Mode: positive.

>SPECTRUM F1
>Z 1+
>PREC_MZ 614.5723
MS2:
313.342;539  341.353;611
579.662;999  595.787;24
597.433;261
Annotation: Ion formula C37H76NO5+; adduct and structure open. This scan alone may not settle the call. Some main peaks are unassigned, so the spectrum may be mixed. Eluted at 63.2 min.

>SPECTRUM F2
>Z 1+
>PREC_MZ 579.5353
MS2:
95.085;999[C7H11+]  96.089;65
97.101;317[C7H13+]  98.104;23
109.101;708[C8H13+]  110.104;50
111.117;144[C8H15+]  123.117;370[C9H15+]
124.120;27  125.133;36
137.133;160[C10H17+]  151.148;64[C11H19+]
165.164;37  221.227;31
239.237;109[C16H31O+]  249.258;27
267.269;56[C18H35O+]  579.535;387[C37H71O4+ precursor]
Annotation: Tentative composition C37H71O4+. Eluted at 63.3 min.

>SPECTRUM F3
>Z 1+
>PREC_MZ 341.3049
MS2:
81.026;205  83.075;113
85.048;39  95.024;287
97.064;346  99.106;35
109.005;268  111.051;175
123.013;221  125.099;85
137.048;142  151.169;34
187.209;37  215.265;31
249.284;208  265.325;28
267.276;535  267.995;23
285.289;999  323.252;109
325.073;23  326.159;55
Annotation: Ion formula C21H41O3+; adduct and structure open. This scan alone may not settle the call. Some main peaks are unassigned, so the spectrum may be mixed. Eluted at 63.4 min.

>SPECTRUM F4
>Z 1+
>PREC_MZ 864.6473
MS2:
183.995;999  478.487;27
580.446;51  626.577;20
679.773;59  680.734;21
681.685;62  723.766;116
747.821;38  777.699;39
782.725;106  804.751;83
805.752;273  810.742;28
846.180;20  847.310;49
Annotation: Tentatively the lipid PC 42:5 (C50H90NO8P, [M+H]+). Eluted at 63.1 min.

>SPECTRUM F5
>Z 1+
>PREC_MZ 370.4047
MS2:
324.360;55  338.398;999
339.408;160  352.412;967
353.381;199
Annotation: Ion formula C24H52NO+; adduct and structure open. This scan alone may not settle the call. Some main peaks are unassigned, so the spectrum may be mixed. Eluted at 63.1 min.

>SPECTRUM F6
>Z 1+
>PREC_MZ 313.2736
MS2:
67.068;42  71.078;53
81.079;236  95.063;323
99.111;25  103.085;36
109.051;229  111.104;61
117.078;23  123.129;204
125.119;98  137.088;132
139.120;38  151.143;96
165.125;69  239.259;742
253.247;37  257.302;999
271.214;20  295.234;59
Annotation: Ion formula C19H37O3+; adduct and structure open. This scan alone may not settle the call. Some main peaks are unassigned, so the spectrum may be mixed. Eluted at 63.4 min.

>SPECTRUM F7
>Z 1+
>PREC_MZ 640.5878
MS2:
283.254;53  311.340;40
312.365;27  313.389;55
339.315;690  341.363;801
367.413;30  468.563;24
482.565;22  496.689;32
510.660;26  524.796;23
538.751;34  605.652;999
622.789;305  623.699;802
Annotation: Tentative composition C39H78NO5+. Some main peaks are unassigned, so the spectrum may be mixed. Eluted at 63.5 min.

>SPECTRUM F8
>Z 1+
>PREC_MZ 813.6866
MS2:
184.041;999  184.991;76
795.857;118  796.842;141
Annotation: Likely the lipid SM 42:2;O2 (C47H93N2O6P, [M+H]+). Another ion of the same compound would help confirm this. Eluted at 63.5 min.

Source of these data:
Organism or sample type: Homo sapiens
Acquired on: LTQ Orbitrap Velos
Time: 36 h
Material: primary lung fibroblasts
Method: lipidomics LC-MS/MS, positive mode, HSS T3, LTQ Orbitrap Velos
Treatment: mock infection (no virus)
Data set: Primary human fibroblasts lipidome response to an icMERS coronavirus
